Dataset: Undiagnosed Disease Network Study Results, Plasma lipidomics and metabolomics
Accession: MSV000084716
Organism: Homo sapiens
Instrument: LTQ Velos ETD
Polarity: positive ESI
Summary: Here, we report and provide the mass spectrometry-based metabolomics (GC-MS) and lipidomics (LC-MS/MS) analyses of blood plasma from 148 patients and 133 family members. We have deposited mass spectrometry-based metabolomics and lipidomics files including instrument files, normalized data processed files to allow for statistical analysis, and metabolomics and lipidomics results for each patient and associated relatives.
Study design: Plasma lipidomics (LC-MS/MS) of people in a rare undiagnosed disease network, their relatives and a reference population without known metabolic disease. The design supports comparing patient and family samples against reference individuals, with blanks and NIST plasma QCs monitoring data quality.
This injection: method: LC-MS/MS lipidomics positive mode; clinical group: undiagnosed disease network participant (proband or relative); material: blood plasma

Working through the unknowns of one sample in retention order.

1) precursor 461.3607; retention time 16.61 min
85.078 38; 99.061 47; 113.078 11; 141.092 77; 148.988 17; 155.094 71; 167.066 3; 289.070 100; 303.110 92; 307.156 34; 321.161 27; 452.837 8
Ion formula probably C29H49O4+. A better scan would help confirm this. Much of the strong signal is not assigned to this ion.

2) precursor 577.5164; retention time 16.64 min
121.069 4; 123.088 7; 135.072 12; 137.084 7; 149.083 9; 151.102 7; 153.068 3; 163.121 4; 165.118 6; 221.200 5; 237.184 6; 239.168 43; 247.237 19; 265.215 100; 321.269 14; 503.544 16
Ion formula probably C37H69O4+. A better scan would help confirm this.

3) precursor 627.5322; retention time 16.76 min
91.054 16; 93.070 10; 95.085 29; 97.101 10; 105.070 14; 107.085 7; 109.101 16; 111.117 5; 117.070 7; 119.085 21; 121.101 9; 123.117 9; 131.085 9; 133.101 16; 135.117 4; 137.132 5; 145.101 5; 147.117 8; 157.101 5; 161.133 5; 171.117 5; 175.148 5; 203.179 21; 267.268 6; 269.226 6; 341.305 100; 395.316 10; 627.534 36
Ion formula probably C41H71O4+.
Assigned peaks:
91.054 C7H7+
93.070 C7H9+
95.085 C7H11+
97.101 C7H13+
105.070 C8H9+
107.085 C8H11+
109.101 C8H13+
111.117 C8H15+
117.070 C9H9+
119.085 C9H11+
121.101 C9H13+
123.117 C9H15+
131.085 C10H11+
133.101 C10H13+
135.117 C10H15+
137.132 C10H17+
145.101 C11H13+
147.117 C11H15+
157.101 C12H13+
161.133 C12H17+
171.117 C13H15+
175.148 C13H19+
203.179 C15H23+
267.268 C18H35O+
269.226 C20H29+
341.305 C21H41O3+
395.316 C24H43O4+
627.534 C41H71O4+ precursor

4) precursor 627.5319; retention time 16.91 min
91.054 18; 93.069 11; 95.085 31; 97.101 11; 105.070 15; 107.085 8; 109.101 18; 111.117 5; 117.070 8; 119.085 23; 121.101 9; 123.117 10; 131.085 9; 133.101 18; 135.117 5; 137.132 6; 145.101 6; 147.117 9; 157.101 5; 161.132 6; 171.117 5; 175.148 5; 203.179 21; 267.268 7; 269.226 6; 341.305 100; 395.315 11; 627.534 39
Ion formula probably C41H71O4+.
Assigned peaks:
91.054 C7H7+
93.069 C7H9+
95.085 C7H11+
97.101 C7H13+
105.070 C8H9+
107.085 C8H11+
109.101 C8H13+
111.117 C8H15+
117.070 C9H9+
119.085 C9H11+
121.101 C9H13+
123.117 C9H15+
131.085 C10H11+
133.101 C10H13+
135.117 C10H15+
137.132 C10H17+
145.101 C11H13+
147.117 C11H15+
157.101 C12H13+
161.132 C12H17+
171.117 C13H15+
175.148 C13H19+
203.179 C15H23+
267.268 C18H35O+
269.226 C20H29+
341.305 C21H41O3+
395.315 C24H43O4+
627.534 C41H71O4+ precursor

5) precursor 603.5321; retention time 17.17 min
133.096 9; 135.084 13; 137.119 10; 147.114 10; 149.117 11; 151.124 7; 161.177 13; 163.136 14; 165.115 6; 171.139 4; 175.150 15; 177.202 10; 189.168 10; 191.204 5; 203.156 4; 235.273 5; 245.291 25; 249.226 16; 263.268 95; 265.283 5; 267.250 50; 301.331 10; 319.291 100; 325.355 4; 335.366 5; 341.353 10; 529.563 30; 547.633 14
Ion formula probably C39H71O4+. Much of the strong signal is not assigned to this ion.

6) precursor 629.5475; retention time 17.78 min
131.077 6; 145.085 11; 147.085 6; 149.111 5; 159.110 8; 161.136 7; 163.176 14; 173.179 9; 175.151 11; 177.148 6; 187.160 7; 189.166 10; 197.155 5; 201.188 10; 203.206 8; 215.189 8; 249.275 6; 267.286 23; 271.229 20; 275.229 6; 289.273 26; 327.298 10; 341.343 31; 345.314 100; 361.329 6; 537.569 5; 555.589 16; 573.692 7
Ion formula probably C41H73O4+. Estimated probability 0.89.
Assigned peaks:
145.085 C7H13O3+
177.148 C9H21O3+
289.273 C17H37O3+
345.314 C24H41O+
361.329 C21H45O4+

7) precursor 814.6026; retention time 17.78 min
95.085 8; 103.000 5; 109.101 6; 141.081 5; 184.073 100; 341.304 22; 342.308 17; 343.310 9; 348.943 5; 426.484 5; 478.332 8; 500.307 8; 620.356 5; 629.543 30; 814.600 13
Fragments with one fitting formula: 109.101 C8H13+, 95.085 C7H11+. No formula scored well. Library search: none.

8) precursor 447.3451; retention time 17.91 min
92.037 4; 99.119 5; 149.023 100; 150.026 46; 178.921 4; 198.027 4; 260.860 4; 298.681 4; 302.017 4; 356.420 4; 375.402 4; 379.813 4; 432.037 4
Ion C28H47O4+, likely [M+H]+ of C28H46O4; structure open. Class: Benzene and substituted derivatives. Estimated probability 0.81.
Assigned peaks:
149.023 C8H5O3+
Possible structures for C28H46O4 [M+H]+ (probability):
Didecyl phthalate, CCCCCCCCCCOC(=O)c1ccccc1C(=O)OCCCCCCCCCC: 0.07
bis(2-propylheptyl) benzene-1,2-dicarboxylate, CCCCCC(CCC)COC(=O)c1ccccc1C(=O)OCC(CCC)CCCCC: 0.06
other: 0.87

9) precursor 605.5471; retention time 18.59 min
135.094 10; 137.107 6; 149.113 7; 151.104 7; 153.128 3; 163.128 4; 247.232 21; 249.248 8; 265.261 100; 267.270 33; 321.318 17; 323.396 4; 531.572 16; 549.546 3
Composition C39H73O4+; not identified further. A better scan would help confirm this.

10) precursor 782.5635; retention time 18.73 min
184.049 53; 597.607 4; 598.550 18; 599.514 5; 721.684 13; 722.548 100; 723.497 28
Tentatively the lipid PC 36:4 (C44H80NO8P, [M+H]+). A better scan would help confirm this. Estimated probability 0.65.
Assigned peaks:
599.514 C36H72O4P+
722.548 C42H77NO6P+ (C2H4O2 lost)
723.497 C41H72O8P+ (C3H9N lost)

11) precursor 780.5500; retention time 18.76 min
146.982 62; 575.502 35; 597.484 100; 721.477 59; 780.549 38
Ion C42H80NNaO8P+, likely [M+Na]+ of C42H80NO8P; structure open. Class: Glycerophospholipids. Estimated probability 0.83.
Assigned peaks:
146.982 C2H5NaO4P+
721.477 C39H71NaO8P+ (C3H9N lost)
780.549 C42H80NNaO8P+ precursor

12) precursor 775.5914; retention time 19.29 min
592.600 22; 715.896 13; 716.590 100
Ion formula probably C42H84N2O8P+. A better scan would help confirm this.

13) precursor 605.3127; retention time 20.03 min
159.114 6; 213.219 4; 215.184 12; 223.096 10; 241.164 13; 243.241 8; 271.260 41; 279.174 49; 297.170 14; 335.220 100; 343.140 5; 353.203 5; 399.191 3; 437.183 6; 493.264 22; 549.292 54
Composition C33H51O6P2+; not identified further. A better scan would help confirm this.

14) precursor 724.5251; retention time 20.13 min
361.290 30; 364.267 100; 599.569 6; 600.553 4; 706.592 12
Ion formula probably C41H75NO7P+.

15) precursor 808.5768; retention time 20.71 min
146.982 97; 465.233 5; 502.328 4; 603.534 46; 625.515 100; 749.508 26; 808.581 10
Ion formula probably C44H84NNaO8P+. Class: Glycerophospholipids. Estimated probability 0.64.
Assigned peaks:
146.982 C2H5NaO4P+
749.508 C41H75NaO8P+ (C3H9N lost)
808.581 C44H84NNaO8P+ precursor
